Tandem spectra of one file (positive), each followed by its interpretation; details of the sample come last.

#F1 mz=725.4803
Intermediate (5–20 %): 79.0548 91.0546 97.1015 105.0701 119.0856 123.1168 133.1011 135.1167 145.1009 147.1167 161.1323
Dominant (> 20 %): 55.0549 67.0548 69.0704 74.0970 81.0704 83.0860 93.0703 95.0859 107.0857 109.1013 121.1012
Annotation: Low-mass fragments fit 161.1323 C12H17+, 119.0856 C9H11+, 109.1013 C8H13+, 107.0857 C8H11+, 105.0701 C8H9+, 97.1015 C7H13+, 95.0859 C7H11+, 93.0703 C7H9+, 91.0546 C7H7+, 83.0860 C6H11+, 81.0704 C6H9+, 79.0548 C6H7+, 74.0970 C4H12N+, 69.0704 C5H9+. Often a marker: 91.0546 (benzyl or tropylium); isomers are possible. Formula: undetermined. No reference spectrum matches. Retention time: 572 s.

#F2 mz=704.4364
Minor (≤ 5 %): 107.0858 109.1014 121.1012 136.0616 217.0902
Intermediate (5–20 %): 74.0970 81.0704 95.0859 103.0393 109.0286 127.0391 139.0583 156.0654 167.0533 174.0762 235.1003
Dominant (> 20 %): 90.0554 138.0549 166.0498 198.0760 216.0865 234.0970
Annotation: Ion C39H62NO10+, likely [M+H]+ of C39H61NO10; structure open. Class: Prenol lipids. Confidence 0.83. Retention time: 587 s.
Fragment ions: 74.0970 C4H12N+; 81.0704 C6H9+; 90.0554 C3H8NO2+; 95.0859 C7H11+; 103.0393 C4H7O3+; 107.0858 C8H11+; 109.0286 C6H5O2+; 127.0391 C6H7O3+; 136.0616 C4H10NO4+; 138.0549 C7H8NO2+; 156.0654 C7H10NO3+; 166.0498 C8H8NO3+; 174.0762 C7H12NO4+; 198.0760 C9H12NO4+; 216.0865 C9H14NO5+; 234.0970 C9H16NO6+

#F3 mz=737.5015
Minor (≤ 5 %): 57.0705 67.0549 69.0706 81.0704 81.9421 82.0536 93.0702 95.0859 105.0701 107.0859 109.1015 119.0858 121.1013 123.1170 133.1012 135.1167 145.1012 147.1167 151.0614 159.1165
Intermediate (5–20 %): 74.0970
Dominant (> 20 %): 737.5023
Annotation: Composition C36H74NaO13+; not identified further. Class: Organooxygen compounds. Another ion of the same compound would help confirm this. Confidence 0.92. Retention time: 570 s.
Fragment ions: 57.0705 C4H9+; 67.0549 C5H7+; 69.0706 C5H9+; 81.0704 C6H9+; 93.0702 C7H9+; 95.0859 C7H11+; 105.0701 C8H9+; 107.0859 C8H11+; 109.1015 C8H13+; 119.0858 C9H11+; 737.5023 C36H74NaO13+ precursor

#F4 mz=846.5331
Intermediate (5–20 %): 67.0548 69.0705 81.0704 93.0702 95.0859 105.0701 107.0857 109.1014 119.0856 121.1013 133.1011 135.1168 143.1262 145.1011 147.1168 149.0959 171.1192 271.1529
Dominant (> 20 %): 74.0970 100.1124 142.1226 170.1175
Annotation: Low-mass fragments fit 170.1175 C9H16NO2+, 142.1226 C8H16NO+, 119.0856 C9H11+, 109.1014 C8H13+, 107.0857 C8H11+, 105.0701 C8H9+, 100.1124 C6H14N+, 95.0859 C7H11+, 93.0702 C7H9+, 81.0704 C6H9+, 74.0970 C4H12N+, 67.0548 C5H7+. Formula: undetermined. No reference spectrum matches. Retention time: 586 s.

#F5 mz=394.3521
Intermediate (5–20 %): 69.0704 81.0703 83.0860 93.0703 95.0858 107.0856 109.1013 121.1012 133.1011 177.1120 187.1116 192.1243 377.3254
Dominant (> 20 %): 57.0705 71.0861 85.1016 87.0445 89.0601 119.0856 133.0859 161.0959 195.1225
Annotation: Ion formula probably C21H48NO5+. Confidence 0.58. Retention time: 582 s.
Ranked candidates for C21H44O5 [M+NH4]+: 2-[2-[2-(2-tridecoxyethoxy)ethoxy]ethoxy]ethanol, CCCCCCCCCCCCCOCCOCCOCCOCCO: 0.34; something else: 0.66
Fragment ions: 57.0705 C4H9+; 69.0704 C5H9+; 71.0861 C5H11+; 81.0703 C6H9+; 83.0860 C6H11+; 85.1016 C6H13+; 87.0445 C4H7O2+; 93.0703 C7H9+; 95.0858 C7H11+; 107.0856 C8H11+; 109.1013 C8H13+; 119.0856 C9H11+; 192.1243 C8H18NO4+; 195.1225 C8H19O5+ (C13H29N lost)

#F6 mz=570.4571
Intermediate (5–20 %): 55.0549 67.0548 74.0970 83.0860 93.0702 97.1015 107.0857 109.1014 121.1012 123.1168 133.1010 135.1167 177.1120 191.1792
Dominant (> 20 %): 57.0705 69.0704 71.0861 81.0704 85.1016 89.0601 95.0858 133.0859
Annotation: Ion formula probably C29H64NO9+. Confidence 0.58. Retention time: 579 s.
Fragment ions: 55.0549 C4H7+; 57.0705 C4H9+; 67.0548 C5H7+; 69.0704 C5H9+; 71.0861 C5H11+; 81.0704 C6H9+; 83.0860 C6H11+; 85.1016 C6H13+; 89.0601 C4H9O2+; 93.0702 C7H9+; 95.0858 C7H11+; 97.1015 C7H13+; 107.0857 C8H11+; 109.1014 C8H13+; 177.1120 C8H17O4+; 191.1792 C14H23+

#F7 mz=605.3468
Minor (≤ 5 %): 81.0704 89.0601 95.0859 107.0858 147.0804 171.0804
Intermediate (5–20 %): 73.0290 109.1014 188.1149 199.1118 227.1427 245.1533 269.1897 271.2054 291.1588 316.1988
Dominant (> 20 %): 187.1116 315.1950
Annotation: Tentative formulas, best first: C37H49O7+, score 0.74. If right, neutral C37H48O7, [M+H]+. Assuming C37H49O7+: peaks explained: 315.1950 C20H27O3+, 291.1588 C17H23O4+, 271.2054 C19H27O+, 269.1897 C19H25O+, 245.1533 C16H21O2+, 227.1427 C16H19O+, 199.1118 C14H15O+, 187.1116 C13H15O+, 171.0804 C12H11O+, 109.1014 C8H13+, 73.0290 C3H5O2+. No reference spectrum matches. Retention time: 579 s.

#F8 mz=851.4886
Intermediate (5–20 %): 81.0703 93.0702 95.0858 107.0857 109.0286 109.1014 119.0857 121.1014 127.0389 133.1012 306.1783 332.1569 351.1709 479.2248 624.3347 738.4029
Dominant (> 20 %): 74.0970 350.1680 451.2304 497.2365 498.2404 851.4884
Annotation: Low-mass fragments fit 127.0389 C6H7O3+, 119.0857 C9H11+, 109.1014 C8H13+, 109.0286 C6H5O2+, 107.0857 C8H11+, 95.0858 C7H11+, 93.0702 C7H9+, 81.0703 C6H9+, 74.0970 C4H12N+. Formula: undetermined. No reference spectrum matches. Retention time: 585 s.

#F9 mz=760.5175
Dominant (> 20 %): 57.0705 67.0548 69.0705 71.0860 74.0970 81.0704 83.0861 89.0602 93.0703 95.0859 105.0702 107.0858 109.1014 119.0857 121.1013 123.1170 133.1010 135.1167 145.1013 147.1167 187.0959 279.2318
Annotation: Low-mass fragments fit 119.0857 C9H11+, 109.1014 C8H13+, 107.0858 C8H11+, 105.0702 C8H9+, 95.0859 C7H11+, 93.0703 C7H9+, 89.0602 C4H9O2+, 83.0861 C6H11+, 81.0704 C6H9+, 74.0970 C4H12N+, 71.0860 C5H11+. Often a marker: 89.0602 (polyethylene glycol unit); isomers are possible. Formula: undetermined. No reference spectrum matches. Retention time: 572 s.

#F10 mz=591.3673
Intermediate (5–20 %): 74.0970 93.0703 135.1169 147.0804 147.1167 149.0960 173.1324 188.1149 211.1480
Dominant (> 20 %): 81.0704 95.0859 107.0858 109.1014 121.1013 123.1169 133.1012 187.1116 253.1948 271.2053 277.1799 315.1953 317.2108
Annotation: Low-mass fragments fit 109.1014 C8H13+, 107.0858 C8H11+, 95.0859 C7H11+, 93.0703 C7H9+, 81.0704 C6H9+. Formula: undetermined. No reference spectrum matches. Retention time: 584 s.

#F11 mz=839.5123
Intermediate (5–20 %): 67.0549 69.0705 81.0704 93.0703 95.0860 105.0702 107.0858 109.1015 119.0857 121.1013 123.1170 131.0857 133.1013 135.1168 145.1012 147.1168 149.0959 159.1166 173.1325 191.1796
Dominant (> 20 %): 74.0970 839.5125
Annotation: Low-mass fragments fit 119.0857 C9H11+, 109.1015 C8H13+, 107.0858 C8H11+, 105.0702 C8H9+, 95.0860 C7H11+, 93.0703 C7H9+, 81.0704 C6H9+. Formula: undetermined. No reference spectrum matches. Retention time: 588 s.

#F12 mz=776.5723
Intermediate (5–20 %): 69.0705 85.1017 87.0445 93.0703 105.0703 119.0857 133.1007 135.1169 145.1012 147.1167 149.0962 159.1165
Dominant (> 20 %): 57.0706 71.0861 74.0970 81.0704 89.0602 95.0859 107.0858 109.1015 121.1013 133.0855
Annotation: Ion formula probably C38H82NO14+. Confidence 0.58. Retention time: 569 s.
Fragment ions: 57.0706 C4H9+; 69.0705 C5H9+; 71.0861 C5H11+; 81.0704 C6H9+; 85.1017 C6H13+; 87.0445 C4H7O2+; 89.0602 C4H9O2+; 93.0703 C7H9+; 95.0859 C7H11+; 105.0703 C8H9+; 107.0858 C8H11+; 109.1015 C8H13+; 119.0857 C9H11+

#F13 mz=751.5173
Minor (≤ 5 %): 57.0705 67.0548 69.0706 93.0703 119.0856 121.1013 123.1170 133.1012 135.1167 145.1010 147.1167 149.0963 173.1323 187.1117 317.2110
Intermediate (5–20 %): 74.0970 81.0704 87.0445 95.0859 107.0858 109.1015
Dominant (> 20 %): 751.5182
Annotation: Ion formula probably C37H76NaO13+. Another ion of the same compound would help confirm this. Confidence 0.54. Retention time: 575 s.
Fragment ions: 57.0705 C4H9+; 67.0548 C5H7+; 69.0706 C5H9+; 81.0704 C6H9+; 87.0445 C4H7O2+; 93.0703 C7H9+; 95.0859 C7H11+; 107.0858 C8H11+; 109.1015 C8H13+; 119.0856 C9H11+; 187.1117 C13H15O+; 317.2110 C20H29O3+; 751.5182 C37H76NaO13+ precursor

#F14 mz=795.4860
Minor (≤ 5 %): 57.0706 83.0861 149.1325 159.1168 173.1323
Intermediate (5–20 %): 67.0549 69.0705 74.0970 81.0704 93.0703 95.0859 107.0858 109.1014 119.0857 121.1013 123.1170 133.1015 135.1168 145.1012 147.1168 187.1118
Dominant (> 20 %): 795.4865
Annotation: Composition C46H68NO10+; not identified further. Class: Prenol lipids. What was isolated is the M+1 isotope of that ion. Confidence 0.93. Retention time: 587 s.

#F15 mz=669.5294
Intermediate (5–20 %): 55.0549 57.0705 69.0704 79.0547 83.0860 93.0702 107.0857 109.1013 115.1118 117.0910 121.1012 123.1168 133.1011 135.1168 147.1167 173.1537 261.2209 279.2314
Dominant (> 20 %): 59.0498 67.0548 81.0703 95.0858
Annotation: Low-mass fragments fit 173.1537 C10H21O2+, 117.0910 C6H13O2+, 115.1118 C7H15O+, 109.1013 C8H13+, 107.0857 C8H11+, 95.0858 C7H11+, 93.0702 C7H9+, 83.0860 C6H11+, 81.0703 C6H9+, 79.0547 C6H7+, 69.0704 C5H9+. Formula: undetermined. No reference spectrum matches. Retention time: 578 s.

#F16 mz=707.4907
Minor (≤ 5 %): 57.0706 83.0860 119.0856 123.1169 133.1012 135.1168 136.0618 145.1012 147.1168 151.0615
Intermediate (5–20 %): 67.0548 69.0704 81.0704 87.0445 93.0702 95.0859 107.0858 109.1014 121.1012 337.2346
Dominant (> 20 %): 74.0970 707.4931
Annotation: Ion formula probably C35H72NaO12+. Another ion of the same compound would help confirm this. Confidence 0.53. Retention time: 577 s.
Fragment ions: 57.0706 C4H9+; 67.0548 C5H7+; 69.0704 C5H9+; 81.0704 C6H9+; 83.0860 C6H11+; 87.0445 C4H7O2+; 93.0702 C7H9+; 95.0859 C7H11+; 107.0858 C8H11+; 109.1014 C8H13+; 119.0856 C9H11+; 707.4931 C35H72NaO12+ precursor

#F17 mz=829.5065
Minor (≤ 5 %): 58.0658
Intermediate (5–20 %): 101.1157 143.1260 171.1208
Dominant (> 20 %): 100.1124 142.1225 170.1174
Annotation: Low-mass fragments fit 170.1174 C9H16NO2+, 142.1225 C8H16NO+, 100.1124 C6H14N+. Formula: undetermined. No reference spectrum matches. Retention time: 585 s.

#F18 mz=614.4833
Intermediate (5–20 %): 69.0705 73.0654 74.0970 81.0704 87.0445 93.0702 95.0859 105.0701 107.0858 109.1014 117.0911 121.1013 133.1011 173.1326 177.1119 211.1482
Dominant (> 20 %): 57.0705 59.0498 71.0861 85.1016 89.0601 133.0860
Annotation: Tentatively CCCCCCCCCCCCCOCCOCCOCCOCCOCCOCCOCCOCCOCCO or a related isomer (C31H64O10, [M+NH4]+). Class: Organooxygen compounds. Confidence 0.52. Retention time: 573 s.
Ranked candidates for C31H64O10 [M+NH4]+: CCCCCCCCCCCCCOCCOCCOCCOCCOCCOCCOCCOCCOCCO: 0.09; CCCCCCCCCCOCC(C)OCC(C)OCC(C)OCCOCCOCCOCCOCCOCCO: 0.07; CCCCCCCOCC(C)OCC(C)OCC(C)OCC(C)OCC(C)OCC(C)OCCOCCOCCO (in silico): 0.05; something else: 0.79
Fragment ions: 57.0705 C4H9+; 59.0498 C3H7O+; 69.0705 C5H9+; 71.0861 C5H11+; 73.0654 C4H9O+; 81.0704 C6H9+; 85.1016 C6H13+; 87.0445 C4H7O2+; 89.0601 C4H9O2+; 93.0702 C7H9+; 95.0859 C7H11+; 105.0701 C8H9+; 107.0858 C8H11+; 109.1014 C8H13+; 117.0911 C6H13O2+; 177.1119 C8H17O4+; 211.1482 C16H19+

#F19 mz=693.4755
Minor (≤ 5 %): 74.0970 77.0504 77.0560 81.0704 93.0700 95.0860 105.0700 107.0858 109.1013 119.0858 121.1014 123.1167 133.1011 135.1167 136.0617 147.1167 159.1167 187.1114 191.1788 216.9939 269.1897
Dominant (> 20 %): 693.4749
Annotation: Ion formula probably C34H70NaO12+. Another ion of the same compound would help confirm this. Confidence 0.71. Retention time: 571 s.
Fragment ions: 81.0704 C6H9+; 93.0700 C7H9+; 95.0860 C7H11+; 105.0700 C8H9+; 107.0858 C8H11+; 109.1013 C8H13+; 119.0858 C9H11+; 187.1114 C13H15O+; 191.1788 C14H23+; 269.1897 C19H25O+; 693.4749 C34H70NaO12+ precursor

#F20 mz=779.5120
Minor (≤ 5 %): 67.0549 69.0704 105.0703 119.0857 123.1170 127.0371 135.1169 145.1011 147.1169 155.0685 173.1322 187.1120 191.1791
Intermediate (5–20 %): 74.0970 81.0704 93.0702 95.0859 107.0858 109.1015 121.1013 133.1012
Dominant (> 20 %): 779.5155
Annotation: Low-mass fragments fit 119.0857 C9H11+, 109.1015 C8H13+, 107.0858 C8H11+, 105.0703 C8H9+, 95.0859 C7H11+, 93.0702 C7H9+, 81.0704 C6H9+, 69.0704 C5H9+. Formula: undetermined. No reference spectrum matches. Retention time: 587 s.

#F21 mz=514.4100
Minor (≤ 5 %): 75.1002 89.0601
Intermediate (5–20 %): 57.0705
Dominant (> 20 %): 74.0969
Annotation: Low-mass fragments fit 74.0969 C4H12N+. Tentative formulas, best first: C29H56NO6+, score 0.79. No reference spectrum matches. Retention time: 572 s.

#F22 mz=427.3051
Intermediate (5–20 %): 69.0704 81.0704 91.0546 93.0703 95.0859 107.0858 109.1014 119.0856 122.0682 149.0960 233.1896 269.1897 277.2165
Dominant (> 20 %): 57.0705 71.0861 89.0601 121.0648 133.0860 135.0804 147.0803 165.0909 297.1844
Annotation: [M+H]+ of C24H42O6; best candidate, uncertain: CC(C)(C)CC(C)(C)c1ccc(OCCOCCOCCOCCOCCO)cc1. Confidence 0.54. Retention time: 568 s.
Ranked candidates for C24H42O6 [M+H]+: CC(C)(C)CC(C)(C)c1ccc(OCCOCCOCCOCCOCCO)cc1: 0.54; CCCCCC(C)(C)c1ccc(OCCOCCOCCOCCOCCO)cc1: 0.03; something else: 0.43
Fragment ions: 57.0705 C4H9+; 69.0704 C5H9+; 71.0861 C5H11+; 81.0704 C6H9+; 91.0546 C7H7+; 93.0703 C7H9+; 95.0859 C7H11+; 107.0858 C8H11+; 109.1014 C8H13+; 119.0856 C9H11+; 121.0648 C8H9O+; 135.0804 C9H11O+; 165.0909 C10H13O2+; 233.1896 C16H25O+ (C8H18O5 lost); 277.2165 C18H29O2+ (C6H14O4 lost)

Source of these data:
Source given for the study: environmental samples
Mass spectrometer: Q Exactive HF
Preparation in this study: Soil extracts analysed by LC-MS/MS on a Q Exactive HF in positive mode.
Method: positive mode LC-MS/MS, Q Exactive HF
Setting: forest
Material: forest soil
Title: Tuebingen Forest Soil Meta-Metabolome
